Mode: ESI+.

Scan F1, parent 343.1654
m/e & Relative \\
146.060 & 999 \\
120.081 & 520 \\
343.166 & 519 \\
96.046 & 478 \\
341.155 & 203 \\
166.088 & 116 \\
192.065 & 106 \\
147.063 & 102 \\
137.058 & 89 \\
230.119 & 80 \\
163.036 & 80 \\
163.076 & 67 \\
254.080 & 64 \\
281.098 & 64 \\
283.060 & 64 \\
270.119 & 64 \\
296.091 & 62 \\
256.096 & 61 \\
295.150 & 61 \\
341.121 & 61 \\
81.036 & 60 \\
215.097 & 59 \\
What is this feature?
C19H23N2O4+; most likely C19H22N2O4 as [M+H]+. No structure assigned. RT = 3.5 min.
Peak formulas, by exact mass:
  343.166 C19H23N2O4+ precursor
  256.096 C15H14NO3+ (loss of C4H9NO)
  192.065 C10H10NO3+ (loss of C9H13NO)
  163.076 C10H11O2+ (loss of C9H12N2O2)
  146.060 C9H8NO+ (loss of C10H15NO3)
  120.081 C8H10N+

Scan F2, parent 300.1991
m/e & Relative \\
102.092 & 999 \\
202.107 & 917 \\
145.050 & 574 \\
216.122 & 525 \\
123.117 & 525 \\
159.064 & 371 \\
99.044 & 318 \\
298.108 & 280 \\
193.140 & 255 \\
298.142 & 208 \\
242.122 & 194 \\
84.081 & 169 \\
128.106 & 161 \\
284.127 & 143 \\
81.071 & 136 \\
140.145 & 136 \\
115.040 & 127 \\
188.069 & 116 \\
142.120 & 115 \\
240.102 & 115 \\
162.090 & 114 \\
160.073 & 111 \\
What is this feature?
Reads as magnesium adduct ion (MgC12H31NO4Na+). RT = 3.5 min

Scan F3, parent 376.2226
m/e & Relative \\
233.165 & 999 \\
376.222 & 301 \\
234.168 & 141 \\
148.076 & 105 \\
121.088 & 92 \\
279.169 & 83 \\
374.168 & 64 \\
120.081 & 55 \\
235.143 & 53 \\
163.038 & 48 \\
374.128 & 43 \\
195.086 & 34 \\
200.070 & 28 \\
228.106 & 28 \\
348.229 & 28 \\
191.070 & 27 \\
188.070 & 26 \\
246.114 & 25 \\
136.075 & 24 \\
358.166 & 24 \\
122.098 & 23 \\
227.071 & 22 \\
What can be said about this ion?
Best ion formula, uncertain: C20H30N3O4+. A better scan would help confirm this. RT = 3.6 min.
Peak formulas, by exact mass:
  376.222 C20H30N3O4+ precursor
  233.165 C14H21N2O+ (loss of C6H9NO3)
  148.076 C9H10NO+
  120.081 C8H10N+

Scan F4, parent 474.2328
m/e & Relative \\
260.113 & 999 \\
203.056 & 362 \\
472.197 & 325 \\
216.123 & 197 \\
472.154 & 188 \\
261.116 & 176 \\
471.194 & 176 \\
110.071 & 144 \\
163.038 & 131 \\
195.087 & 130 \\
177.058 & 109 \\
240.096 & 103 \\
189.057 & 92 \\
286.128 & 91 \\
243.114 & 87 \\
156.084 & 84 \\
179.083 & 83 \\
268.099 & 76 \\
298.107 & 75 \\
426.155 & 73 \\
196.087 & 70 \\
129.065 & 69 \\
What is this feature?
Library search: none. No formula scored well. By mass alone: 129.065 C5H9N2O2+, 110.071 C5H8N3+. RT = 3.6 min

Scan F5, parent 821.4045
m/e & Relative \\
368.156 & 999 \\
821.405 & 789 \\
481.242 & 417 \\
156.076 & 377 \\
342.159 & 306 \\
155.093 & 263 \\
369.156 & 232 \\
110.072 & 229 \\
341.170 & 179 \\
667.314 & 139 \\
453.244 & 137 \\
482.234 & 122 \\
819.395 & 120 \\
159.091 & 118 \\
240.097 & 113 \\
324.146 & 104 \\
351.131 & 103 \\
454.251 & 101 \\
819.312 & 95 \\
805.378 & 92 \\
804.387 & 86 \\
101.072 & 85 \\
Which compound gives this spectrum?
Best ion formula, uncertain: C38H53N12O9+. RT = 3.7 min.
Peak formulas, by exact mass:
  821.405 C38H53N12O9+ precursor
  482.234 C20H32N7O7+
  368.156 C15H22N5O6+
  351.131 C16H15N8O2+
  341.170 C16H25N2O6+
  324.146 C17H18N5O2+
  240.097 C8H12N6O3+•
  159.091 C10H11N2+
  156.076 C6H10N3O2+
  155.093 C6H11N4O+
  110.072 C5H8N3+

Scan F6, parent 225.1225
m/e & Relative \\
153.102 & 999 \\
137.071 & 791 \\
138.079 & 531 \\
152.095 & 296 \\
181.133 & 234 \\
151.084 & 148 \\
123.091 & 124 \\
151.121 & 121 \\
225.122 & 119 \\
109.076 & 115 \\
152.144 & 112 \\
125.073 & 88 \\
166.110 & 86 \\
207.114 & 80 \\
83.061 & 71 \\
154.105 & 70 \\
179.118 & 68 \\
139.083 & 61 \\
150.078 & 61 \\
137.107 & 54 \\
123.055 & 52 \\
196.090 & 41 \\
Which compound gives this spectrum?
Best ion formula, uncertain: C11H17N2O3+. This spectrum alone may not be enough to confirm it. RT = 3.7 min.
Peak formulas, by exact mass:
  225.122 C11H17N2O3+ precursor
  181.133 C10H17N2O+ (loss of CO2)
  179.118 C10H15N2O+ (loss of CH2O2)
  153.102 C8H13N2O+ (loss of C3H4O2)
  152.095 C8H12N2O+•
  138.079 C7H10N2O+•
  137.107 C8H13N2+ (loss of C3H4O3)
  137.071 C7H9N2O+ (loss of C4H8O2)
  123.091 C7H11N2+ (loss of C4H6O3)
  123.055 C6H7N2O+ (loss of C5H10O2)
  109.076 C6H9N2+ (loss of C5H8O3)
  83.061 C4H7N2+ (loss of C7H10O3)

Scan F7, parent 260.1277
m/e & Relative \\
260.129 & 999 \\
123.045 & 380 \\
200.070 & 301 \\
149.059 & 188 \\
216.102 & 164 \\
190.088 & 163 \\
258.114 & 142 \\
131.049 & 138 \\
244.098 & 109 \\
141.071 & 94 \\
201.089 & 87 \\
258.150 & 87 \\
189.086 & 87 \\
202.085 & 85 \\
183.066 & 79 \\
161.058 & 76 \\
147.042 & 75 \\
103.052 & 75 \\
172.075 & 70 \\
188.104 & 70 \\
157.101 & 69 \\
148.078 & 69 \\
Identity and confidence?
Best ion formula, uncertain: C15H18NO3+. RT = 3.7 min

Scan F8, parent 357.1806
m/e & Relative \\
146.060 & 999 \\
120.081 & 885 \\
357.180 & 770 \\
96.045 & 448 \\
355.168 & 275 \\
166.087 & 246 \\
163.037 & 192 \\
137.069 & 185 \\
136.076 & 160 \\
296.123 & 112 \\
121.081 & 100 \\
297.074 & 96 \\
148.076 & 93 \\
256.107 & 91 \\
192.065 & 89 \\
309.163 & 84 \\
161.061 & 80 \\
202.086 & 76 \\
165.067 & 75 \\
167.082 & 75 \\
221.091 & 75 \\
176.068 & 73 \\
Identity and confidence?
C20H25N2O4+; most likely C20H24N2O4 as [M+H]+. No structure assigned. RT = 3.8 min.
Peak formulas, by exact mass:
  357.180 C20H25N2O4+ precursor
  202.086 C12H12NO2+ (loss of C8H13NO2)
  192.065 C10H10NO3+ (loss of C10H15NO)
  167.082 C8H11N2O2+ (loss of C12H14O2)
  166.087 C9H12NO2+ (loss of C11H13NO2)
  148.076 C9H10NO+
  146.060 C9H8NO+
  136.076 C8H10NO+
  120.081 C8H10N+
  96.045 C5H6NO+

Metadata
Source given for the study: food metagenome
Mass spectrometer: maXis
Sample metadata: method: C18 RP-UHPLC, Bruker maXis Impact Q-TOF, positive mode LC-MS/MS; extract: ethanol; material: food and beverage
Data set: Global Foodomics dataset 3500
